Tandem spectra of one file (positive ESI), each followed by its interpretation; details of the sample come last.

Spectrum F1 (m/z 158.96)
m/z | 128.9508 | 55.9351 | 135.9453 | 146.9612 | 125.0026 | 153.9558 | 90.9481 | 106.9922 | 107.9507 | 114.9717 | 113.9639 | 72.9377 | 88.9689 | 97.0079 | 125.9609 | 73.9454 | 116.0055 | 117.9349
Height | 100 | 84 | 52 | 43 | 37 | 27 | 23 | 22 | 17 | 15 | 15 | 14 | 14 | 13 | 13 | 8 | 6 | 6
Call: Reads as inorganic or metal-containing ion. Retention 1.1 min.

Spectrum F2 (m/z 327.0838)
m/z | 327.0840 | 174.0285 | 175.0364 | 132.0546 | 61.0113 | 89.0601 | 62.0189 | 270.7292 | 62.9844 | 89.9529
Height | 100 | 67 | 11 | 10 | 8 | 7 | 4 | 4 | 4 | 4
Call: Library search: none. No confident formula. Small ions: 89.0601 C4H9O2+. Retention 1.1 min.

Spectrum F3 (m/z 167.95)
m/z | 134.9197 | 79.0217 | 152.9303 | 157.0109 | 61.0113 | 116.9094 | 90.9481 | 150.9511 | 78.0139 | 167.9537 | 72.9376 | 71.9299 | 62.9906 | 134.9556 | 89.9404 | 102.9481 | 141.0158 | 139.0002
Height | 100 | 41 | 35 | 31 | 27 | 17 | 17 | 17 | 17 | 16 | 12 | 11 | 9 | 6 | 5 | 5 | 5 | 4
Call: Reads as inorganic or metal-containing ion. Retention 1.1 min.

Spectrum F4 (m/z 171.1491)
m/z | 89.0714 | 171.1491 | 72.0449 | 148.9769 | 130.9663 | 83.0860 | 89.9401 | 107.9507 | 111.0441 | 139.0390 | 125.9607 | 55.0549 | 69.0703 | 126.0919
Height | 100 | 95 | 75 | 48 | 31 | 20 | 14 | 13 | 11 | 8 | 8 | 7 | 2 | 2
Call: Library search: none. No confident formula. Small ions: 89.0714 C3H9N2O+, 83.0860 C6H11+, 72.0449 C3H6NO+. Retention 1.1 min.

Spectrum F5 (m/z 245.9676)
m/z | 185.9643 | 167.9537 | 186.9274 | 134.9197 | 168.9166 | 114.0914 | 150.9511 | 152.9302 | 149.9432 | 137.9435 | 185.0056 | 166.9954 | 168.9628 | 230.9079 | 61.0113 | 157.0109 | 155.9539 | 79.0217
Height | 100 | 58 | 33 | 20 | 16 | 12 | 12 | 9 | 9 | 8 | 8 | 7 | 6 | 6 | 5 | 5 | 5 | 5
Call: Reads as inorganic or metal-containing ion. Retention 1.1 min.

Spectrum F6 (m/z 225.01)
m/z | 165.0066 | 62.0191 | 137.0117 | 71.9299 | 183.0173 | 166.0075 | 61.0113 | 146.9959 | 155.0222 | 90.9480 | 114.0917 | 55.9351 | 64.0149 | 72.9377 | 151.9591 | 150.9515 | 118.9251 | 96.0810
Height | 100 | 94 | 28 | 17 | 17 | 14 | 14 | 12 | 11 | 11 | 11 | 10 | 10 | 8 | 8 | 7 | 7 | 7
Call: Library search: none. No confident formula. Retention 1.1 min.

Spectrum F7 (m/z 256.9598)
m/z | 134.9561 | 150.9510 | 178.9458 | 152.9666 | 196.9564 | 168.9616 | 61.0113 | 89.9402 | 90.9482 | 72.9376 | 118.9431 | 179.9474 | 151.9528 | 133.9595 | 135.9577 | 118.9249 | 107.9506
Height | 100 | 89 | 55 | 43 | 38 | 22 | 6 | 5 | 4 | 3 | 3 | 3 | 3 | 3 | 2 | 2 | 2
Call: Reads as inorganic or metal-containing ion. Retention 1.1 min.

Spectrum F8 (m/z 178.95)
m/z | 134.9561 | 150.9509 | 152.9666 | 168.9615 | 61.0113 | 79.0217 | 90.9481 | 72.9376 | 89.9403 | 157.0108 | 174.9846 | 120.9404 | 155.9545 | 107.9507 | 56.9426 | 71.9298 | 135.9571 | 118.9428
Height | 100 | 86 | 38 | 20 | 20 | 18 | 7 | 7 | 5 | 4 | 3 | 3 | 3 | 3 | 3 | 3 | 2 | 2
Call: Reads as inorganic or metal-containing ion. Retention 1.1 min.

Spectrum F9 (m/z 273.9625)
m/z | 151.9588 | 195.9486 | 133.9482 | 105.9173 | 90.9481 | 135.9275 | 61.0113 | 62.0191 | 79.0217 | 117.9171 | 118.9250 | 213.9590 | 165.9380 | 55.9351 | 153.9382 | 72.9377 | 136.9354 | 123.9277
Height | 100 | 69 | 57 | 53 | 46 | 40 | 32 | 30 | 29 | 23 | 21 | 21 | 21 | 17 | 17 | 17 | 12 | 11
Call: Reads as inorganic or metal-containing ion. Retention 1.1 min.

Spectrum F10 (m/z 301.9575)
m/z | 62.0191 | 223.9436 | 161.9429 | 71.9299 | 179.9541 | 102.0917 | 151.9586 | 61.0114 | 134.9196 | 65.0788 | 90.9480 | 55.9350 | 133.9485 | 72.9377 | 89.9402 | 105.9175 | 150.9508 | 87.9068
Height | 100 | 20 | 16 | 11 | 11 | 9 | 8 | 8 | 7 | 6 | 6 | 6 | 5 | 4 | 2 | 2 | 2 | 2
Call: Reads as inorganic or metal-containing ion. Retention 1.1 min.

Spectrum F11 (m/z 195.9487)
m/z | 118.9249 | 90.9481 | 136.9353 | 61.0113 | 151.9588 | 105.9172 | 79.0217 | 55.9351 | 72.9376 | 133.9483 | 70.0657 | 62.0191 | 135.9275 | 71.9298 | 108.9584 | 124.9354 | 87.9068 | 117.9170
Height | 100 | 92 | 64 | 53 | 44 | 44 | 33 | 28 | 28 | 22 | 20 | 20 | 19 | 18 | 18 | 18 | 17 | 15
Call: Reads as inorganic or metal-containing ion. Retention 1.1 min.

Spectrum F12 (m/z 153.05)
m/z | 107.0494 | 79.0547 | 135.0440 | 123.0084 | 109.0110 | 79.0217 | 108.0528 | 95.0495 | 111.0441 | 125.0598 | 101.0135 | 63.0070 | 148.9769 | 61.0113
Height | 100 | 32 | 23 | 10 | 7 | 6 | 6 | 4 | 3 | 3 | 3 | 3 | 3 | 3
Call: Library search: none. No confident formula. Small ions: 79.0547 C6H7+. Retention 1.1 min.

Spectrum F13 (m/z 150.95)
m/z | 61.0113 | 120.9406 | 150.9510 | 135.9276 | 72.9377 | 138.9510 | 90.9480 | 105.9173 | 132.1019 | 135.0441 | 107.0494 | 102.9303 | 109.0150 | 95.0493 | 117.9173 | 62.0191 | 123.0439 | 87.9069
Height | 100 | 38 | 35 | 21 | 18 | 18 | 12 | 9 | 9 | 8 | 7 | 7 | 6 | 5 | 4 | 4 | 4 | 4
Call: Reads as inorganic or metal-containing ion. Retention 1.1 min.

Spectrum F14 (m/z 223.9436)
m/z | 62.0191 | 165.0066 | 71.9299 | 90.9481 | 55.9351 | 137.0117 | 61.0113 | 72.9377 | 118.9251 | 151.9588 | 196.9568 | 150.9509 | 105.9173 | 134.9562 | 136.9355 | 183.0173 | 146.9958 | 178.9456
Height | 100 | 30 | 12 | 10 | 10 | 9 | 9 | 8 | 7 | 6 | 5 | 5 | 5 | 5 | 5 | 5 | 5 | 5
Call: Reads as inorganic or metal-containing ion. Retention 1.1 min.

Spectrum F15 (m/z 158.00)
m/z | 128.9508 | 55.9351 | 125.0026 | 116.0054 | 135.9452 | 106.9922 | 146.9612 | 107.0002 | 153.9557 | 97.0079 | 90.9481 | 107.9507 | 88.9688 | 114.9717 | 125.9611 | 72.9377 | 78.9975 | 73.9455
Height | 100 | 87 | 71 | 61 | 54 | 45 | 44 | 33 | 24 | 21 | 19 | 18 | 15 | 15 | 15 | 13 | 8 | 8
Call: Reads as inorganic or metal-containing ion. Retention 1.1 min.

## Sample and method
Source: Euphorbiaceae
Mass spectrometer: Q-Exactive Plus
Preparation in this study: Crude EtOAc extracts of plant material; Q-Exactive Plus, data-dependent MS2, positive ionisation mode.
Material: plant crude extract
Extract: ethyl acetate
Setting: New Caledonia
Method: Q-Exactive Plus, ddMS2, positive mode
Dataset: New Caledonian Euphorbiaceae part1
